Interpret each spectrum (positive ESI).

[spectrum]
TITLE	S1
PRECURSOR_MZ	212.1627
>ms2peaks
mz:130.085, RelativeIntensity:100, label:C6H12NO2+ (C6H10 lost)
mz:130.141, RelativeIntensity:5
mz:170.193, RelativeIntensity:18
Call: Tentative composition C12H22NO2+. This scan alone may not settle the call. Confidence 0.80. Observed at 13.0 min.
Ranked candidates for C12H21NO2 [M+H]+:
- 1-(cyclohexylamino)cyclopentane-1-carboxylic acid, O=C(O)C1(NC2CCCCC2)CCCC1 (0.11)
- cyclohexyl piperidine-2-carboxylate, O=C(OC1CCCCC1)C1CCCCN1 (0.03)
- cyclohexyl piperidine-1-carboxylate, O=C(OC1CCCCC1)N1CCCCC1 (0.03)
- not listed (0.83)

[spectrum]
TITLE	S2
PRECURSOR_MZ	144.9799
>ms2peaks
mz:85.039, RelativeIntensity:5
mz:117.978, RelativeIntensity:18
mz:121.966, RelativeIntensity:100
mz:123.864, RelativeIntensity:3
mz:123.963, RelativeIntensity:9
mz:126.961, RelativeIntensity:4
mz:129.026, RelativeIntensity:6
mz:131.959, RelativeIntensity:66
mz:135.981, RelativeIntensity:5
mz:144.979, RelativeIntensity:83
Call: Reads as inorganic or metal-containing ion. Confidence 0.80. Observed at 12.6 min.

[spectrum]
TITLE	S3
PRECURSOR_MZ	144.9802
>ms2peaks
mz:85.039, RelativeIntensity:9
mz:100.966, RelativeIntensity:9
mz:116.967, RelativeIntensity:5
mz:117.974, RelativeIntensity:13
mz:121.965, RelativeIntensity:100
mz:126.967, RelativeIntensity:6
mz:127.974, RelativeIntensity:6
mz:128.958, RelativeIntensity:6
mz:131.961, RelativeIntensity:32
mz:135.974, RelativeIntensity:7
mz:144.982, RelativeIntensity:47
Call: Tentative composition C2H7ClO3P+. This scan alone may not settle the call. Much of the strong signal is not assigned to this ion. Observed at 12.0 min.

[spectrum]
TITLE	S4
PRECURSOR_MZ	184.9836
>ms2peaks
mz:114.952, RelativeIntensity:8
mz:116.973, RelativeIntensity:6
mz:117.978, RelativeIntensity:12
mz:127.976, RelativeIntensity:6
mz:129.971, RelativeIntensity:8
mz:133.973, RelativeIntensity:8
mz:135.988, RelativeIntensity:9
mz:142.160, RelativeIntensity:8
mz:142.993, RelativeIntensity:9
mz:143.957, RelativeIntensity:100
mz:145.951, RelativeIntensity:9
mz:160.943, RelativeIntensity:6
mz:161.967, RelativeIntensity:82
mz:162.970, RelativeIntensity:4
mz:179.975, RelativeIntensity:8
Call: Reads as inorganic or metal-containing ion. Confidence 0.80. Observed at 12.7 min.

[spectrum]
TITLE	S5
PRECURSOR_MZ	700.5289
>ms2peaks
mz:86.096, RelativeIntensity:3
mz:98.983, RelativeIntensity:5
mz:124.998, RelativeIntensity:4
mz:158.823, RelativeIntensity:4
mz:161.137, RelativeIntensity:3
mz:184.072, RelativeIntensity:100, label:C5H15NO4P+
mz:185.081, RelativeIntensity:6, label:C9H13O4+
mz:210.115, RelativeIntensity:4
mz:261.161, RelativeIntensity:3
mz:280.043, RelativeIntensity:3
mz:311.254, RelativeIntensity:22
mz:312.246, RelativeIntensity:3
mz:337.271, RelativeIntensity:11, label:C21H37O3+
mz:390.277, RelativeIntensity:11, label:C20H41NO4P+
mz:391.282, RelativeIntensity:5
mz:438.299, RelativeIntensity:3
mz:460.274, RelativeIntensity:4
mz:559.505, RelativeIntensity:12, label:C37H67O3+
mz:561.514, RelativeIntensity:3
mz:563.512, RelativeIntensity:6, label:C33H72O4P+
mz:698.442, RelativeIntensity:3
mz:700.527, RelativeIntensity:12, label:precursor
Call: Tentative composition C39H75NO7P+. Confidence 0.74. Observed at 12.1 min.

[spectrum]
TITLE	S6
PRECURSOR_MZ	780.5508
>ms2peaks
mz:86.095, RelativeIntensity:2
mz:124.998, RelativeIntensity:4
mz:146.980, RelativeIntensity:16
mz:184.072, RelativeIntensity:100
mz:185.076, RelativeIntensity:4
mz:389.305, RelativeIntensity:4
mz:575.506, RelativeIntensity:7
mz:576.505, RelativeIntensity:2
mz:597.483, RelativeIntensity:15
mz:598.490, RelativeIntensity:5
mz:721.477, RelativeIntensity:12, label:C39H71NaO8P+ (C3H9N lost)
mz:722.482, RelativeIntensity:6
mz:778.545, RelativeIntensity:3
mz:780.551, RelativeIntensity:73, label:precursor
Call: Tentative composition C42H80NNaO8P+. Class: Glycerophospholipids. Confidence 0.62. Observed at 12.4 min.

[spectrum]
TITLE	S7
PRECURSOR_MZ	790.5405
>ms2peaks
mz:120.966, RelativeIntensity:9
mz:164.008, RelativeIntensity:20
mz:184.072, RelativeIntensity:100, label:C5H15NO4P+
mz:185.074, RelativeIntensity:12
mz:603.533, RelativeIntensity:18, label:C39H71O4+
mz:604.532, RelativeIntensity:9
mz:605.555, RelativeIntensity:19, label:C42H71NO+•
mz:606.548, RelativeIntensity:9
mz:627.539, RelativeIntensity:6
mz:649.523, RelativeIntensity:21
mz:650.516, RelativeIntensity:14
mz:651.528, RelativeIntensity:8
mz:747.494, RelativeIntensity:17, label:C43H72O8P+ (C2H5N lost)
mz:748.490, RelativeIntensity:5, label:C42H71NO8P+ (C3H6 lost)
mz:786.519, RelativeIntensity:10
mz:786.592, RelativeIntensity:11
mz:787.019, RelativeIntensity:6
mz:787.522, RelativeIntensity:5
mz:787.605, RelativeIntensity:12
mz:788.548, RelativeIntensity:9
mz:788.618, RelativeIntensity:20
mz:790.536, RelativeIntensity:84, label:precursor
Call: Tentative composition C45H77NO8P+. This scan alone may not settle the call. Confidence 0.51. Observed at 12.9 min.

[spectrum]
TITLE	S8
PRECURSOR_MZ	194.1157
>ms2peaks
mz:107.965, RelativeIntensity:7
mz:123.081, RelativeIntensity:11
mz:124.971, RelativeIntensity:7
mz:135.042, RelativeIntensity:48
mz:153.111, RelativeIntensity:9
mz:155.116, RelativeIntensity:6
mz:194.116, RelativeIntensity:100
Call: Tentative composition C11H16NO2+. This scan alone may not settle the call. Observed at 12.2 min.

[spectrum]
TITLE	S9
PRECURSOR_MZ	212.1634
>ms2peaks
mz:130.085, RelativeIntensity:100, label:C6H12NO2+ (C6H10 lost)
mz:131.087, RelativeIntensity:8
mz:147.021, RelativeIntensity:12
mz:170.073, RelativeIntensity:11
mz:212.166, RelativeIntensity:35, label:precursor
Call: Tentative composition C12H22NO2+. Confidence 0.50. Observed at 12.9 min.

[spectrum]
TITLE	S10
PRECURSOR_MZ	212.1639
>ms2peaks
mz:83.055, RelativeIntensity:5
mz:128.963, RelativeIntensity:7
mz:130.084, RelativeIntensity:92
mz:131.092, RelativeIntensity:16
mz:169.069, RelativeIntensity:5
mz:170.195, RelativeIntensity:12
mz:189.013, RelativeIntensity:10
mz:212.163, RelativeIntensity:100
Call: Composition C12H22NO2+; not identified further. This scan alone may not settle the call. Observed at 12.8 min.

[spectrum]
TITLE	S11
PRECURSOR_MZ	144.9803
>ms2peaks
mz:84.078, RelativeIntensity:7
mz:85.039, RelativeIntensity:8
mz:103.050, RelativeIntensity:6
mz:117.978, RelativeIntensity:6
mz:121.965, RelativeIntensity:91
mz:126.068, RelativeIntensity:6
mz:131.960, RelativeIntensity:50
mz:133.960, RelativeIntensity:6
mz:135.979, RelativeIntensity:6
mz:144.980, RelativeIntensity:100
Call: No formula scored well. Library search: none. Observed at 12.6 min.

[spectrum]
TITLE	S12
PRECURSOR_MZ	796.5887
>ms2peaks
mz:86.095, RelativeIntensity:5
mz:120.963, RelativeIntensity:5
mz:124.999, RelativeIntensity:10, label:C2H6O4P+
mz:146.978, RelativeIntensity:11
mz:184.073, RelativeIntensity:100, label:C5H15NO4P+
mz:264.264, RelativeIntensity:10
mz:282.278, RelativeIntensity:5, label:C18H36NO+
mz:506.363, RelativeIntensity:5
mz:601.520, RelativeIntensity:5
mz:613.518, RelativeIntensity:10, label:C40H69O4+
mz:651.542, RelativeIntensity:7
mz:652.535, RelativeIntensity:6
mz:655.564, RelativeIntensity:9, label:C43H75O4+
mz:737.484, RelativeIntensity:7
mz:737.532, RelativeIntensity:7
mz:758.558, RelativeIntensity:5
mz:782.656, RelativeIntensity:6
mz:792.555, RelativeIntensity:6
mz:793.505, RelativeIntensity:9
mz:793.560, RelativeIntensity:6
mz:794.549, RelativeIntensity:9
mz:796.584, RelativeIntensity:62, label:precursor
Call: Tentative composition C45H83NO8P+. Confidence 0.79. Observed at 12.0 min.

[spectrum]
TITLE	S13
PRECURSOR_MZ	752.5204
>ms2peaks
mz:86.095, RelativeIntensity:5, label:C5H12N+
mz:146.981, RelativeIntensity:62, label:C2H5NaO4P+
mz:184.073, RelativeIntensity:32
mz:363.286, RelativeIntensity:6
mz:388.267, RelativeIntensity:7
mz:547.481, RelativeIntensity:11
mz:548.481, RelativeIntensity:7
mz:549.478, RelativeIntensity:7
mz:569.452, RelativeIntensity:24
mz:570.450, RelativeIntensity:11
mz:577.520, RelativeIntensity:6, label:C37H69O4+
mz:611.534, RelativeIntensity:5, label:C39H72NaO3+
mz:693.446, RelativeIntensity:28, label:C37H67NaO8P+ (C3H9N lost)
mz:694.432, RelativeIntensity:8
mz:694.465, RelativeIntensity:7
mz:694.519, RelativeIntensity:9
mz:695.456, RelativeIntensity:12, label:C37H69NaO8P+ (C3H7N lost)
mz:695.522, RelativeIntensity:6
mz:696.468, RelativeIntensity:5
mz:748.581, RelativeIntensity:4
mz:750.542, RelativeIntensity:5
mz:752.517, RelativeIntensity:100, label:precursor
Call: C40H76NNaO8P+; most likely C40H76NO8P as [M+Na]+. No structure assigned. Class: Glycerophospholipids. Confidence 0.74. Observed at 13.0 min.

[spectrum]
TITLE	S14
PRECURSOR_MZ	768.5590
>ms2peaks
mz:120.965, RelativeIntensity:11
mz:146.982, RelativeIntensity:10
mz:149.132, RelativeIntensity:6, label:C11H17+
mz:164.005, RelativeIntensity:21
mz:184.072, RelativeIntensity:100, label:C5H15NO4P+
mz:357.304, RelativeIntensity:4
mz:490.181, RelativeIntensity:4
mz:563.549, RelativeIntensity:4
mz:585.521, RelativeIntensity:4
mz:605.548, RelativeIntensity:10, label:C39H73O4+
mz:625.527, RelativeIntensity:6, label:C38H74O4P+
mz:627.537, RelativeIntensity:19, label:C41H71O4+
mz:628.534, RelativeIntensity:7
mz:629.549, RelativeIntensity:4
mz:631.564, RelativeIntensity:25, label:C41H75O4+
mz:709.518, RelativeIntensity:18, label:C41H74O7P+ (C2H5NO lost)
mz:710.522, RelativeIntensity:14, label:C41H75O7P+•
mz:725.510, RelativeIntensity:8, label:C41H74O8P+ (C2H5N lost)
mz:729.499, RelativeIntensity:5
mz:754.534, RelativeIntensity:6, label:C42H77NO8P+ (CH2 lost)
mz:758.579, RelativeIntensity:4
mz:766.553, RelativeIntensity:6
Call: Tentative composition C43H79NO8P+. This scan alone may not settle the call. Confidence 0.78. Observed at 12.1 min.

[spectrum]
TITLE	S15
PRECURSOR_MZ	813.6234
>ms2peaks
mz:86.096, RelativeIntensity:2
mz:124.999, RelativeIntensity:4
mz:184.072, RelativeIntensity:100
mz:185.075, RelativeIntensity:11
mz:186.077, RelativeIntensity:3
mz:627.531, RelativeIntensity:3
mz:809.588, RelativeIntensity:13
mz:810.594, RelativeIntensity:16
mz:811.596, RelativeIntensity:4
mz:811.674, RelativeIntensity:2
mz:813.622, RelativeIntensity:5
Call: A weak lead: PC 38:3, C46H86NO8P, [M+H]+. What was isolated is the M+1 isotope of that ion. Confidence 0.63. Observed at 12.0 min.

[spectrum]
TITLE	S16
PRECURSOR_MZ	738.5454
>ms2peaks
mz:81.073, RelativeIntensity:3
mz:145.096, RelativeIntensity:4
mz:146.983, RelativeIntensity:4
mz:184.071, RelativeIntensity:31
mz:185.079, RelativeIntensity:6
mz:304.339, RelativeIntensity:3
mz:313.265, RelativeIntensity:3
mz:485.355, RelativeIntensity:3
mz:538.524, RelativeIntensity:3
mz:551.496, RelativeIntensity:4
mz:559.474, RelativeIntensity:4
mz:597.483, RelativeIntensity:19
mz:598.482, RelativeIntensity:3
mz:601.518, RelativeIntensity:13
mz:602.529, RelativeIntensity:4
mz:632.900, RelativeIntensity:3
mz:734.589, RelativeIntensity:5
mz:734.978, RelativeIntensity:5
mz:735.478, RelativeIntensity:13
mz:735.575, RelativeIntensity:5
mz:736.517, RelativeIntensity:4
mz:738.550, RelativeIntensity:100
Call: No formula scored well. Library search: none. Observed at 12.6 min.

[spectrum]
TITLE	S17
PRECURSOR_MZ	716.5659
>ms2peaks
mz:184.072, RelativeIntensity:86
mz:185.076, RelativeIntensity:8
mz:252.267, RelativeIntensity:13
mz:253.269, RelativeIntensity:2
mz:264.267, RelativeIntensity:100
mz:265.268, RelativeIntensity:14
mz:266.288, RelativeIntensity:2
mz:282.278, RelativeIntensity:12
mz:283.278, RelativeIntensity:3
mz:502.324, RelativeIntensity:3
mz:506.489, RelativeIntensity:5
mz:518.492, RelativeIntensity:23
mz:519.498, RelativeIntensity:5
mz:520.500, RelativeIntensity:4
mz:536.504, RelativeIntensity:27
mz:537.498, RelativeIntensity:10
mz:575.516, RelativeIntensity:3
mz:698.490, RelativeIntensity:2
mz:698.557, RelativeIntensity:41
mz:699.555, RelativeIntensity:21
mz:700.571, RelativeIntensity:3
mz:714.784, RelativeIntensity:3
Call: Precursor loses H2O to 698.557, C6H12O6 to 536.504. No formula scored well. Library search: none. Observed at 12.6 min.

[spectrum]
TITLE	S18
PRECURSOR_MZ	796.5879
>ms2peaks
mz:120.964, RelativeIntensity:6
mz:146.982, RelativeIntensity:15
mz:184.072, RelativeIntensity:100, label:C5H15NO4P+
mz:264.268, RelativeIntensity:32, label:C18H34N+
mz:467.243, RelativeIntensity:5
mz:575.499, RelativeIntensity:5, label:C37H67O4+
mz:602.585, RelativeIntensity:11, label:C40H76NO2+
mz:613.512, RelativeIntensity:8
mz:614.523, RelativeIntensity:8
mz:620.601, RelativeIntensity:9
mz:651.530, RelativeIntensity:5
mz:652.536, RelativeIntensity:16
mz:655.564, RelativeIntensity:7, label:C43H75O4+
mz:737.496, RelativeIntensity:9
mz:738.540, RelativeIntensity:5, label:C42H77NO7P+ (C3H6O lost)
mz:739.520, RelativeIntensity:6, label:C42H76O8P+ (C3H7N lost)
mz:782.645, RelativeIntensity:6
mz:792.561, RelativeIntensity:9
mz:793.486, RelativeIntensity:8
mz:793.548, RelativeIntensity:7
mz:794.571, RelativeIntensity:12
mz:796.584, RelativeIntensity:56, label:precursor
Call: Tentative composition C45H83NO8P+. Confidence 0.80. Observed at 12.2 min.

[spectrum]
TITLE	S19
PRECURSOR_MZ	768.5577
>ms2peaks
mz:86.095, RelativeIntensity:7, label:C5H12N+
mz:146.981, RelativeIntensity:6
mz:164.006, RelativeIntensity:15
mz:184.071, RelativeIntensity:100, label:C5H15NO4P+
mz:239.231, RelativeIntensity:5
mz:585.514, RelativeIntensity:4
mz:605.542, RelativeIntensity:10
mz:605.575, RelativeIntensity:6
mz:625.521, RelativeIntensity:5, label:C41H69O4+
mz:627.533, RelativeIntensity:13, label:C41H71O4+
mz:628.539, RelativeIntensity:5
mz:629.541, RelativeIntensity:5
mz:631.566, RelativeIntensity:16, label:C41H75O4+
mz:632.573, RelativeIntensity:5
mz:709.516, RelativeIntensity:11, label:C41H74O7P+ (C2H5NO lost)
mz:710.493, RelativeIntensity:5
mz:711.526, RelativeIntensity:6, label:C41H76O7P+ (C2H3NO lost)
mz:725.501, RelativeIntensity:8
mz:754.521, RelativeIntensity:5
mz:765.531, RelativeIntensity:5
mz:766.542, RelativeIntensity:8
mz:768.552, RelativeIntensity:41, label:precursor
Call: Tentative composition C43H79NO8P+. This scan alone may not settle the call. Confidence 0.82. Observed at 12.1 min.

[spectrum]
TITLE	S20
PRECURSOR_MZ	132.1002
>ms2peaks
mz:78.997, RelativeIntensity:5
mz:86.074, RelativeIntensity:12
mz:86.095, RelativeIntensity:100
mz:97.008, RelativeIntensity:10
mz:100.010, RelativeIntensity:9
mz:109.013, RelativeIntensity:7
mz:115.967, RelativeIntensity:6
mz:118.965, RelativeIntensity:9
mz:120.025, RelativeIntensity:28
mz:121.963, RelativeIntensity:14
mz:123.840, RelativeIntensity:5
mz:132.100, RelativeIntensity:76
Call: Precursor loses CH2O2 to 86.095. No formula scored well. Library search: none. Observed at 12.8 min.

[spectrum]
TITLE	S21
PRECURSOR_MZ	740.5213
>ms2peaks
mz:120.964, RelativeIntensity:16
mz:146.979, RelativeIntensity:11
mz:164.006, RelativeIntensity:43
mz:184.071, RelativeIntensity:18
mz:279.248, RelativeIntensity:3
mz:339.287, RelativeIntensity:3
mz:415.221, RelativeIntensity:4
mz:441.235, RelativeIntensity:3, label:C21H39NaO6P+
mz:537.482, RelativeIntensity:4, label:C32H66NaO4+
mz:538.485, RelativeIntensity:3
mz:577.517, RelativeIntensity:24
mz:578.524, RelativeIntensity:4
mz:599.499, RelativeIntensity:25, label:C37H68NaO4+
mz:600.500, RelativeIntensity:10
mz:683.466, RelativeIntensity:6
mz:684.487, RelativeIntensity:4, label:C36H72NNaO7P+ (C3H4O lost)
mz:694.411, RelativeIntensity:3
mz:697.477, RelativeIntensity:17, label:C37H71NaO8P+ (C2H5N lost)
mz:698.485, RelativeIntensity:5
mz:737.505, RelativeIntensity:6
mz:737.652, RelativeIntensity:4
mz:740.521, RelativeIntensity:100, label:precursor
Call: Tentative composition C39H76NNaO8P+. Confidence 0.81. Observed at 13.0 min.

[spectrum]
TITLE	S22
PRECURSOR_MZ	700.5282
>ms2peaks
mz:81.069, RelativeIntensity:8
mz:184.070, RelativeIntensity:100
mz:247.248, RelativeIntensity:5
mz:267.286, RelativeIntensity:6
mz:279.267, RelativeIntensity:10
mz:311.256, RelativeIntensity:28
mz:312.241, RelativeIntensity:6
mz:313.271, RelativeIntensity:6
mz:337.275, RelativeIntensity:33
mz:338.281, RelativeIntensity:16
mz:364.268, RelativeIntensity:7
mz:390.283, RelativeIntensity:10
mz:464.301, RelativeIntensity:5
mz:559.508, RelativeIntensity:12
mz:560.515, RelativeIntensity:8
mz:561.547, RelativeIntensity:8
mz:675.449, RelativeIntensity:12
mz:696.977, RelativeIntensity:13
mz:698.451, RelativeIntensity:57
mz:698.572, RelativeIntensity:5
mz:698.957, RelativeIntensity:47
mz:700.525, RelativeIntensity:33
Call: Composition C39H75NO7P+; not identified further. Observed at 12.3 min.

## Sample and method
Species: Mus musculus
MS platform: maXis
This injection: health: autism spectrum disorder model
Project: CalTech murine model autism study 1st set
